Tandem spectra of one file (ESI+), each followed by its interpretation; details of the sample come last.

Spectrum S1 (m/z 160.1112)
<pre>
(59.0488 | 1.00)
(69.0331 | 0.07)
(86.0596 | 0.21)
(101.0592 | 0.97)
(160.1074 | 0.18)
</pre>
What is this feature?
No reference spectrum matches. No confident formula. Eluted at 4.2 min. Energy setting: 35.

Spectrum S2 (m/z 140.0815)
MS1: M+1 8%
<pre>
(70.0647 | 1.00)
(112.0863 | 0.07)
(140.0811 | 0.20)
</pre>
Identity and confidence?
Ion C6H10N3O+, likely [M+H]+ of C6H9N3O; structure open. Eluted at 4.2 min. Energy setting: 35.
Peak formulas, by exact mass: 140.0811: C6H10N3O+ (precursor); 112.0863: C5H10N3+ (loss of CO); 70.0647: C4H8N+ (loss of C2H2N2O)

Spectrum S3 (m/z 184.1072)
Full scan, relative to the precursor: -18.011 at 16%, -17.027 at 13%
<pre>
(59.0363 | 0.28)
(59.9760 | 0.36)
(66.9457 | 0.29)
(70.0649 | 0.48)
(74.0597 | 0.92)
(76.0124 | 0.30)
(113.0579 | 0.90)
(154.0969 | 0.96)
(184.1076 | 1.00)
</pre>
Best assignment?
Ion formula probably C8H14N3O2+. Eluted at 4.0 min. Energy setting: 35.
Peak formulas, by exact mass: 184.1076: C8H14N3O2+ (precursor); 154.0969: C7H12N3O+ (loss of CH2O); 74.0597: C3H8NO+; 70.0649: C4H8N+

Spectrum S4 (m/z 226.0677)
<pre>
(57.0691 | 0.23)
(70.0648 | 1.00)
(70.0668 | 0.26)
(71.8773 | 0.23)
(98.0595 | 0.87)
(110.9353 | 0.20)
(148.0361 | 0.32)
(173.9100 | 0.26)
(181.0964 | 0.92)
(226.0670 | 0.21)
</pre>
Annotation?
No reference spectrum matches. No confident formula. The spectrum may be mixed. Eluted at 4.0 min. Energy setting: 35.

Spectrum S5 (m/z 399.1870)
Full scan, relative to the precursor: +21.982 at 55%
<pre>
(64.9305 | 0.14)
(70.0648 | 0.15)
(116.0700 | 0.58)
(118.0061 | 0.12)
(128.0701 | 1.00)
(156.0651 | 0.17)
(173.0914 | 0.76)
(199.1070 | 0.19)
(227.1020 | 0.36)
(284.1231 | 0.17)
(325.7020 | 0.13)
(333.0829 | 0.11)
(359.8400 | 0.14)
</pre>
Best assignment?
Ion C17H27N4O7+, likely [M+H]+ of C17H26N4O7; structure open. Likely class: Polypeptides. Eluted at 4.1 min. Energy setting: 35.
Peak formulas, by exact mass: 284.1231: C12H18N3O5+; 227.1020: C10H15N2O4+; 199.1070: C9H15N2O3+; 173.0914: C7H13N2O3+; 156.0651: C7H10NO3+; 128.0701: C6H10NO2+; 116.0700: C5H10NO2+; 70.0648: C4H8N+

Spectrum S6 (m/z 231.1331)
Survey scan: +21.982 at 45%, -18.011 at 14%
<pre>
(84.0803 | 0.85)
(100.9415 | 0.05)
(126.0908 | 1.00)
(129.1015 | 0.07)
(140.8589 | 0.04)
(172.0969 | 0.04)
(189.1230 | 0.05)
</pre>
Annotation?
Likely N,N'-Diacetyl-lysine, CC(=O)NCCCCC(NC(C)=O)C(=O)O (C10H18N2O4, [M+H]+). Likely class: Carboxylic acids and derivatives. Eluted at 4.2 min. Energy setting: 35.
Peak formulas, by exact mass: 189.1230: C8H17N2O3+ (loss of C2H2O); 172.0969: C8H14NO3+ (loss of C2H5NO); 129.1015: C6H13N2O+; 126.0908: C7H12NO+; 84.0803: C5H10N+
Chance of each structure for C10H18N2O4 [M+H]+: N,N'-Diacetyl-lysine, CC(=O)NCCCCC(NC(C)=O)C(=O)O: 77%; other: 23%

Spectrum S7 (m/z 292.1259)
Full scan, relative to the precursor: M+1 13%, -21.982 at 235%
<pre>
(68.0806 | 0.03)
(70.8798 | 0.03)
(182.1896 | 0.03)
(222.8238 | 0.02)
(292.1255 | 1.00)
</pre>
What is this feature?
The ion is C12H19N3NaO4+. Another ion of the same compound would help confirm this. Eluted at 4.1 min. Energy setting: 35.

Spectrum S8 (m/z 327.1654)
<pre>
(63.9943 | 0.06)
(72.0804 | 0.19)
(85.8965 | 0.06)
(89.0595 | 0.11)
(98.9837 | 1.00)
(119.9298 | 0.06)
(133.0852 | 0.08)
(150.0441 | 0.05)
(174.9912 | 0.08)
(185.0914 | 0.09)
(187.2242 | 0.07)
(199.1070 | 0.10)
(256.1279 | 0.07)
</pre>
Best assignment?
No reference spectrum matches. No confident formula. The spectrum may be mixed. Eluted at 4.0 min. Energy setting: 35.

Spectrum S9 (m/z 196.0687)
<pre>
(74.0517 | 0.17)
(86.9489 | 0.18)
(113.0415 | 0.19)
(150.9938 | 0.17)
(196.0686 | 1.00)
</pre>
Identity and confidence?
Ion formula probably C6H11N3NaO3+. Another ion of the same compound would help confirm this. Eluted at 4.2 min. Energy setting: 35.

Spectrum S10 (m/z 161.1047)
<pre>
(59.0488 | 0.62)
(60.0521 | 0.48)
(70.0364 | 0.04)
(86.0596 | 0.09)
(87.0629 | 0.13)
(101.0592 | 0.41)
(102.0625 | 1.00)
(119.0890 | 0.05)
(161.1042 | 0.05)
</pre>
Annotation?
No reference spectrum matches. No confident formula. The spectrum may be mixed. Eluted at 4.1 min. Energy setting: 35.

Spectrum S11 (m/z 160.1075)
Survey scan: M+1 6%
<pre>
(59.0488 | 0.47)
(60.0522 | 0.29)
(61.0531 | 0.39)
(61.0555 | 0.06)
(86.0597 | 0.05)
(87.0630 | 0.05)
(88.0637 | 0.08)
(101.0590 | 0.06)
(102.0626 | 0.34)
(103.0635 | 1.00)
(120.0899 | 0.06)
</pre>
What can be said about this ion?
Ion C6H14N3O2+, likely [M+H]+ of C6H13N3O2; structure open. Eluted at 4.1 min. Energy setting: 35.

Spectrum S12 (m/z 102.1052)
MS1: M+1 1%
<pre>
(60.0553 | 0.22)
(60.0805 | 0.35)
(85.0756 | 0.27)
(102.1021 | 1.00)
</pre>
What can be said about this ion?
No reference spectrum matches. No confident formula. Eluted at 4.1 min. Energy setting: 35.

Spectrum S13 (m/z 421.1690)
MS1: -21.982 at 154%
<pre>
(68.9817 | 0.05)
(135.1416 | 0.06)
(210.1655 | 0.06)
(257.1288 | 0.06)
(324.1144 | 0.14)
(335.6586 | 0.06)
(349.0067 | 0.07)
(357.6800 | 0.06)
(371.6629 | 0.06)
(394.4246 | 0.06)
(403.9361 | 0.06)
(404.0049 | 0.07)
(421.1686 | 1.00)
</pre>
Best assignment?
Ion formula probably C17H26N4NaO7+. Another ion of the same compound would help confirm this. Eluted at 4.0 min. Energy setting: 35.

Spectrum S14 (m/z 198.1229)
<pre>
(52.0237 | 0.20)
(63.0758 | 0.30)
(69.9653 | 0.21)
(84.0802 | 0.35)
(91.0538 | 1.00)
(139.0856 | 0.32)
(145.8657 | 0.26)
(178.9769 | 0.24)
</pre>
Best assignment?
Ion formula probably C9H16N3O2+. The spectrum may be mixed. Eluted at 4.0 min. Energy setting: 35.
Peak formulas, by exact mass: 139.0856: C7H11N2O+ (loss of C2H5NO); 91.0538: C7H7+; 84.0802: C5H10N+

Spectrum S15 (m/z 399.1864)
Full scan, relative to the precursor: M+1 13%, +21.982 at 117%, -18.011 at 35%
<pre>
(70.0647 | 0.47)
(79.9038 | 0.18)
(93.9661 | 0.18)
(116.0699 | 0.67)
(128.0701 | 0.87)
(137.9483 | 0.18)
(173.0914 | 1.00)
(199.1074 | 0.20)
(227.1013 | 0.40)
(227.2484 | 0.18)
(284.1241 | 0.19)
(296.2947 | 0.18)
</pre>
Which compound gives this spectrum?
Ion C17H27N4O7+, likely [M+H]+ of C17H26N4O7; structure open. Likely class: Polypeptides. Eluted at 4.0 min. Energy setting: 35.
Peak formulas, by exact mass: 284.1241: C14H20O6+•; 227.1013: C10H15N2O4+; 199.1074: C9H15N2O3+; 173.0914: C7H13N2O3+; 128.0701: C6H10NO2+; 116.0699: C5H10NO2+; 70.0647: C4H8N+

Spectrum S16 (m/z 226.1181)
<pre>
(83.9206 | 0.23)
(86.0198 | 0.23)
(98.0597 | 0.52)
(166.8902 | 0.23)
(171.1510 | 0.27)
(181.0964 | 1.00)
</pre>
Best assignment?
Ion formula probably C10H16N3O3+. Likely class: Carboxylic acids and derivatives. Eluted at 4.1 min. Energy setting: 35.
Peak formulas, by exact mass: 181.0964: C9H13N2O2+ (loss of CH3NO); 98.0597: C5H8NO+

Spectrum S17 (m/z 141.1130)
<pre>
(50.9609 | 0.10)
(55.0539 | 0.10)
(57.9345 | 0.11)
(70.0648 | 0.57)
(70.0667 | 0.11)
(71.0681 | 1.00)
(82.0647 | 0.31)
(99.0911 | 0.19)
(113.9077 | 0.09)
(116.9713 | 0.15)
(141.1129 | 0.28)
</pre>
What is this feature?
The ion is C6H13N4+. This scan alone may not settle the call. The spectrum may be mixed. Eluted at 4.2 min. Energy setting: 35.

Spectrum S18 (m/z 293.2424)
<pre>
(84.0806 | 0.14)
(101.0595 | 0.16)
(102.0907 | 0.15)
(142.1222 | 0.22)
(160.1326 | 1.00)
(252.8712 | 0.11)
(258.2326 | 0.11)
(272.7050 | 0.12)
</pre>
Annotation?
Likely Edetol, CC(O)CN(CCN(CC(C)O)CC(C)O)CC(C)O (C14H32N2O4, [M+H]+). Likely class: Organonitrogen compounds. Eluted at 4.1 min. Energy setting: 35.
Peak formulas, by exact mass: 160.1326: C8H18NO2+ from *CCN(CC(C)O)CC(C)O; 142.1222: C8H16NO+; 102.0907: C5H12NO+; 101.0595: C5H9O2+; 84.0806: C5H10N+
Chance of each structure for C14H32N2O4 [M+H]+: Edetol, CC(O)CN(CCN(CC(C)O)CC(C)O)CC(C)O: 90%; other: 10%

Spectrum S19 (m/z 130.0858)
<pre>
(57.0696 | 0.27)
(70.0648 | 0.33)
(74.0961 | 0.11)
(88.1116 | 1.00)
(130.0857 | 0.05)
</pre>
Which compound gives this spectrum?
Ion C6H12NO2+, likely [M+H]+ of C6H11NO2; structure open. The spectrum may be mixed. Eluted at 4.2 min. Energy setting: 35.

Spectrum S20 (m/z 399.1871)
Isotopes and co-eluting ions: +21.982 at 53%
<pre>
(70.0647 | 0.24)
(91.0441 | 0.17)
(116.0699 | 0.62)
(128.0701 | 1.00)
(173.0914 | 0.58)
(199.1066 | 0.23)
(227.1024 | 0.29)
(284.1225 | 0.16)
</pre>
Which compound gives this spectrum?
Ion C17H27N4O7+, likely [M+H]+ of C17H26N4O7; structure open. Likely class: Polypeptides. Eluted at 4.2 min. Energy setting: 35.
Peak formulas, by exact mass: 284.1225: C12H18N3O5+; 227.1024: C10H15N2O4+; 199.1066: C9H15N2O3+; 173.0914: C7H13N2O3+; 128.0701: C6H10NO2+; 116.0699: C5H10NO2+; 70.0647: C4H8N+

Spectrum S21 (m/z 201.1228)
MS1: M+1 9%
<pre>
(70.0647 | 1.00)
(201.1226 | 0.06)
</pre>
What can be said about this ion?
Ion formula probably C9H17N2O3+. Eluted at 4.2 min. Energy setting: 35.
Peak formulas, by exact mass: 201.1226: C9H17N2O3+ (precursor); 70.0647: C4H8N+
Chance of each structure for C9H16N2O3 [M+H]+: ethyl 2-(pyrrolidine-2-carbonylamino)acetate, CCOC(=O)CNC(=O)C1CCCN1 (in silico): 10%; COC(=O)C(C)NC(=O)C1CCCN1 (in silico): 3%; other: 87%

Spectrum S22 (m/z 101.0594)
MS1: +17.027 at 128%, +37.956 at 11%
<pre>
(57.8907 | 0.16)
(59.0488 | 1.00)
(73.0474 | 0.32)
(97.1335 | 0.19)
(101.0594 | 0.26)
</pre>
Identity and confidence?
Ion C5H9O2+, likely [M+H]+ of C5H8O2; structure open. Eluted at 4.2 min. Energy setting: 35.
Peak formulas, by exact mass: 101.0594: C5H9O2+ (precursor); 59.0488: C3H7O+ (loss of C2H2O)
Chance of each structure for C5H8O2 [M+H]+: CCC(=O)C(C)=O: 21%; Allyl acetate, C=CCOC(C)=O: 8%; other: 71%

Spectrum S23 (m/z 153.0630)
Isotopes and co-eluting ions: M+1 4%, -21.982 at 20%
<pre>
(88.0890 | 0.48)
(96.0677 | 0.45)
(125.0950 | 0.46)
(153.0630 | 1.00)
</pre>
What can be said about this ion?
The ion is C5H10N2NaO2+. Another ion of the same compound would help confirm this. Eluted at 4.1 min. Energy setting: 35.

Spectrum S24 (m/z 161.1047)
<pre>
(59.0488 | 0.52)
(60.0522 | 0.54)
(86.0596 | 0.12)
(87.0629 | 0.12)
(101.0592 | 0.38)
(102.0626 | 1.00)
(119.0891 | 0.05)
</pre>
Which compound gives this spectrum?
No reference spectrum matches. No confident formula. The spectrum may be mixed. Eluted at 4.2 min. Energy setting: 35.

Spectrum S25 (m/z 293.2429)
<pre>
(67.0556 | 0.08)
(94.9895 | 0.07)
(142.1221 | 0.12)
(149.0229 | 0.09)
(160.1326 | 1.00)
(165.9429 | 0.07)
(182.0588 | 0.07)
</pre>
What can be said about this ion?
Tentatively Edetol, CC(O)CN(CCN(CC(C)O)CC(C)O)CC(C)O (C14H32N2O4, [M+H]+). Likely class: Organonitrogen compounds. Eluted at 4.1 min. Energy setting: 35.
Peak formulas, by exact mass: 160.1326: C8H18NO2+; 142.1221: C8H16NO+
Chance of each structure for C14H32N2O4 [M+H]+: Edetol, CC(O)CN(CCN(CC(C)O)CC(C)O)CC(C)O: 69%; OCCCN(CCCO)CCN(CCCO)CCCO: 4%; other: 27%

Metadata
Species: Homo sapiens
Instrument: Obitrap ID-X Tribrid
This injection: method: HILIC, positive ESI, metabolomics; clinical group: deceased body donor; material: tibial bone; decomposition stage: Fresh; time: 2-10 days (fresh, pre-placement)
Data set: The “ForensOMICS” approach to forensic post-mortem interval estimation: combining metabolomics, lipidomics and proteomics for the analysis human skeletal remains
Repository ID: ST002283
